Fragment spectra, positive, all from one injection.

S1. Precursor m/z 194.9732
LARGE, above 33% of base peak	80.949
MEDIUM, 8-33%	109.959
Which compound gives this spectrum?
Reads as inorganic or metal-containing ion. Elutes at 0.6 min.

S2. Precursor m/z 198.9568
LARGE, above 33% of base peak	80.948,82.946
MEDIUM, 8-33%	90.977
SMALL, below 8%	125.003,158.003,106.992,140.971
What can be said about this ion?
Reads as inorganic or metal-containing ion. Elutes at 0.6 min.

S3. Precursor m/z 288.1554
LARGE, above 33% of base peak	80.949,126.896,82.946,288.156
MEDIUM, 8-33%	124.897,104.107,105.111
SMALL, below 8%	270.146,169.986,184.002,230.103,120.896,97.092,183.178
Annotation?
Best ion formula, uncertain: C12H22N3O5+. This ion alone may not settle the call. Some main peaks are unassigned, so the spectrum may be mixed. Elutes at 0.6 min.

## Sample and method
Source given for the study: environmental samples
Acquired on: Q Exactive
Preparation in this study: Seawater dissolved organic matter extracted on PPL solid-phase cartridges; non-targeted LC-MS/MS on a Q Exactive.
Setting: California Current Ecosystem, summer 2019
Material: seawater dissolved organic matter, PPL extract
Extract: PPL solid-phase extraction
Data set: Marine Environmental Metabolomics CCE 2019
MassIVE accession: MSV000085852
